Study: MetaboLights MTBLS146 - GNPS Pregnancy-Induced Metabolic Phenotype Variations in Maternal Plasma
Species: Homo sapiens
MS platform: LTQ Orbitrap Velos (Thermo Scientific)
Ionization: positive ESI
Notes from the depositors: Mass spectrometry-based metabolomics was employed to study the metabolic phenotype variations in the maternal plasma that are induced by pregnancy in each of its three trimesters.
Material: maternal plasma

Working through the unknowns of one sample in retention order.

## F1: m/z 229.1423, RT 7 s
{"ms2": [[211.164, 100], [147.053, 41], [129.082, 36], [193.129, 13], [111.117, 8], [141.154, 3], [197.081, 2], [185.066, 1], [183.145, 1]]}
Ion formula C12H21O4+; adduct and structure open. A better scan would help confirm this. Some main peaks are unassigned, so the spectrum may be mixed.

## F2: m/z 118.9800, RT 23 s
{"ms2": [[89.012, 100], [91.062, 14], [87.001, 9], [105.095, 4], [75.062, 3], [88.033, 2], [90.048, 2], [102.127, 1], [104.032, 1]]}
Likely inorganic or metal-containing ion. A better scan would help confirm this. Confidence 0.78.

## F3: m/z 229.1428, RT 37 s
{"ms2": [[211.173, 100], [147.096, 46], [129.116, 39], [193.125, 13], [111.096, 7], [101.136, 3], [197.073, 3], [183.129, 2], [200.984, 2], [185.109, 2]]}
Ion formula C12H21O4+; adduct and structure open. A better scan would help confirm this. Some main peaks are unassigned, so the spectrum may be mixed.

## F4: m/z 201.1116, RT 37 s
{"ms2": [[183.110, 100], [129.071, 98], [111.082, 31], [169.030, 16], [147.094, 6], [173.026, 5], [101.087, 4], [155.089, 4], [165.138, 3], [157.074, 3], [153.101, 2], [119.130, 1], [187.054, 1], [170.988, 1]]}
Best ion formula, uncertain: C10H17O4+. A better scan would help confirm this. Some main peaks are unassigned, so the spectrum may be mixed.

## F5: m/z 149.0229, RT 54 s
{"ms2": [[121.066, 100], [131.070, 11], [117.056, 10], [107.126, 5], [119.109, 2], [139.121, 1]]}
Best ion formula, uncertain: C8H5O3+. A better scan would help confirm this. Some main peaks are unassigned, so the spectrum may be mixed.

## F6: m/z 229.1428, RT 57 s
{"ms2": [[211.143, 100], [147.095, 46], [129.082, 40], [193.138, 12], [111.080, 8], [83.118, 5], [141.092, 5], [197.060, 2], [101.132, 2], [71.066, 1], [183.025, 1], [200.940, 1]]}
Best ion formula, uncertain: C12H21O4+. A better scan would help confirm this. Some main peaks are unassigned, so the spectrum may be mixed.

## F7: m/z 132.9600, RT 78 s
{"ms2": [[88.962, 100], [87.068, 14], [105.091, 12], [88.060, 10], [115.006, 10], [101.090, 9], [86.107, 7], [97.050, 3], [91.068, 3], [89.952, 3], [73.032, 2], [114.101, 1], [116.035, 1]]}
Likely inorganic or metal-containing ion. Confidence 0.80.

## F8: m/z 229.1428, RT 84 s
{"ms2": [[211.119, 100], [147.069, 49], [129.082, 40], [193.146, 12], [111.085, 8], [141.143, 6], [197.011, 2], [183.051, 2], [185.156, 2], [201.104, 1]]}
Ion formula C12H21O4+; adduct and structure open. A better scan would help confirm this. Some main peaks are unassigned, so the spectrum may be mixed.

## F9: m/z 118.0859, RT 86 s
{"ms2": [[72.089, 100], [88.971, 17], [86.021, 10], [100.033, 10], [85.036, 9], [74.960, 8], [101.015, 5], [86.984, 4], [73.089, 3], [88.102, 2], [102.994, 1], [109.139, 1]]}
Ion formula C5H12NO2+; adduct and structure open. A better scan would help confirm this. Some main peaks are unassigned, so the spectrum may be mixed.

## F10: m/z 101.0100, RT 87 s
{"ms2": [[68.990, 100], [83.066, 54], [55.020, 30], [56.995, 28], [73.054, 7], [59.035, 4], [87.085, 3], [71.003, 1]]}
Likely inorganic or metal-containing ion. A better scan would help confirm this. Confidence 0.78.

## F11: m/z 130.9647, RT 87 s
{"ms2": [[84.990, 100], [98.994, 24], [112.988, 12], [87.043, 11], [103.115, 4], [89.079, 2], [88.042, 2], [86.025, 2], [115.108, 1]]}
Likely inorganic or metal-containing ion. A better scan would help confirm this. Confidence 0.68.

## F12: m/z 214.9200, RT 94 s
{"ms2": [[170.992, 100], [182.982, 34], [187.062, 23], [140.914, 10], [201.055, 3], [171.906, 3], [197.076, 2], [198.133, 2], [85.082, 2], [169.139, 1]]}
Likely inorganic or metal-containing ion. A better scan would help confirm this. Confidence 0.78.

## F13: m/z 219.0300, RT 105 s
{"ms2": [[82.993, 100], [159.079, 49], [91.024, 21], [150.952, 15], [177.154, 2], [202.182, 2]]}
Likely inorganic or metal-containing ion. A better scan would help confirm this. Confidence 0.78.

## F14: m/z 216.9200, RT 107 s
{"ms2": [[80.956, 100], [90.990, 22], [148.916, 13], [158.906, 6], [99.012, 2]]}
Likely inorganic or metal-containing ion. Confidence 0.80.

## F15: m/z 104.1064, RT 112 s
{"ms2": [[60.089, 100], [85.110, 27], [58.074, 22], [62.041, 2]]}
Best ion formula, uncertain: C5H14NO+. A better scan would help confirm this. Some main peaks are unassigned, so the spectrum may be mixed.

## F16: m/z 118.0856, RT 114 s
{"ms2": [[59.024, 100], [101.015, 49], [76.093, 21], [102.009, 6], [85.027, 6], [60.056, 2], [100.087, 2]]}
Ion formula C5H12NO2+; adduct and structure open. A better scan would help confirm this. Some main peaks are unassigned, so the spectrum may be mixed.

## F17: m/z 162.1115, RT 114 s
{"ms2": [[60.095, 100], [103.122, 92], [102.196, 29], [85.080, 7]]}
Best ion formula, uncertain: C7H16NO3+. A better scan would help confirm this. Some main peaks are unassigned, so the spectrum may be mixed.

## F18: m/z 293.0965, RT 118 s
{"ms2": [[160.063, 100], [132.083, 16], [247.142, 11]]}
[M+H]+ of C10H16N2O8, probably EDTA, O=C(O)CN(CCN(CC(=O)O)CC(=O)O)CC(=O)O. A better scan would help confirm this. Confidence 0.74.
Ranked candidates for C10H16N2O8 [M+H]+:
- EDTA, O=C(O)CN(CCN(CC(=O)O)CC(=O)O)CC(=O)O: 0.74
- not listed: 0.26

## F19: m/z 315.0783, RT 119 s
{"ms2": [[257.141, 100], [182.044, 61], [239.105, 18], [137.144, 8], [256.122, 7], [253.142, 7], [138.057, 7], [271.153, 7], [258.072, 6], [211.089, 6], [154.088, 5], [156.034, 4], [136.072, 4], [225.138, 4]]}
Ion formula C10H16N2NaO8+; adduct and structure open. A better scan would help confirm this. Some main peaks are unassigned, so the spectrum may be mixed.

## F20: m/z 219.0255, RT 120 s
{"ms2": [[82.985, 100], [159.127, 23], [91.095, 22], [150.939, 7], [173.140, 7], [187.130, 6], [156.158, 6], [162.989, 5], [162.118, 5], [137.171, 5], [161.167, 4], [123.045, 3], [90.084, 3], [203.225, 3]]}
Likely inorganic or metal-containing ion. A better scan would help confirm this. Confidence 0.77.

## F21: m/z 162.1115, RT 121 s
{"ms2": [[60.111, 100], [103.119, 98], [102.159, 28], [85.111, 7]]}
Best ion formula, uncertain: C7H16NO3+. Another ion of the same compound would help confirm this. Some main peaks are unassigned, so the spectrum may be mixed.

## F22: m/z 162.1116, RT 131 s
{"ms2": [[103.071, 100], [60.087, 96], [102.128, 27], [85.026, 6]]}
Best ion formula, uncertain: C7H16NO3+. A better scan would help confirm this. Some main peaks are unassigned, so the spectrum may be mixed.

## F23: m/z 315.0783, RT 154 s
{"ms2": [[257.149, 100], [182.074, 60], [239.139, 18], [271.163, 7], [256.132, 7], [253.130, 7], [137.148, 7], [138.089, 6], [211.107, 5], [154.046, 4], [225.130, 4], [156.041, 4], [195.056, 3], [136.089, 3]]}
Best ion formula, uncertain: C10H16N2NaO8+. A better scan would help confirm this. Some main peaks are unassigned, so the spectrum may be mixed.

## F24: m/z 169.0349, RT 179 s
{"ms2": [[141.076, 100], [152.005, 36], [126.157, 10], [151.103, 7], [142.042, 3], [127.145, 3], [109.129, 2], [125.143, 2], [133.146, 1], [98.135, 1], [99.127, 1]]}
Best ion formula, uncertain: C5H5N4O3+. A better scan would help confirm this. Some main peaks are unassigned, so the spectrum may be mixed.

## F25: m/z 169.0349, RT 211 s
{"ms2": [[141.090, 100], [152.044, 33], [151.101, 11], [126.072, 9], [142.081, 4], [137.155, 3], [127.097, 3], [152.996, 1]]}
Ion formula C5H5N4O3+; adduct and structure open. A better scan would help confirm this. Some main peaks are unassigned, so the spectrum may be mixed.

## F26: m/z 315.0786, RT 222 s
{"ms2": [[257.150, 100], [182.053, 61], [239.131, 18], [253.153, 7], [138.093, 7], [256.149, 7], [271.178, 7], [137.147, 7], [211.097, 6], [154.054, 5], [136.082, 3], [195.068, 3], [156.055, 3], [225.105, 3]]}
Best ion formula, uncertain: C10H16N2NaO8+. A better scan would help confirm this. Some main peaks are unassigned, so the spectrum may be mixed.

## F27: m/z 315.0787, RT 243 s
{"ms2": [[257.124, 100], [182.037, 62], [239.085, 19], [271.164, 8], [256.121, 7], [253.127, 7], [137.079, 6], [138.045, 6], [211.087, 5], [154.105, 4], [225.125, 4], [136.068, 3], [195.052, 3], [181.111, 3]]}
Best ion formula, uncertain: C10H16N2NaO8+. A better scan would help confirm this. Some main peaks are unassigned, so the spectrum may be mixed.

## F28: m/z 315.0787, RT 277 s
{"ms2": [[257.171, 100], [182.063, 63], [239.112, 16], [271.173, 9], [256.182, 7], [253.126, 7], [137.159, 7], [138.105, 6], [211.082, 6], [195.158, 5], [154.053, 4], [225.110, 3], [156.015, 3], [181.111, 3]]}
Best ion formula, uncertain: C10H16N2NaO8+. A better scan would help confirm this. Some main peaks are unassigned, so the spectrum may be mixed.

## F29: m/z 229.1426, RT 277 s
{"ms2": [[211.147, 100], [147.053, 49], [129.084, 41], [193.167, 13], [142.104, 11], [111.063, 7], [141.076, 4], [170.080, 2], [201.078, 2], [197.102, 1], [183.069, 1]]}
Best ion formula, uncertain: C12H21O4+. A better scan would help confirm this. Some main peaks are unassigned, so the spectrum may be mixed.
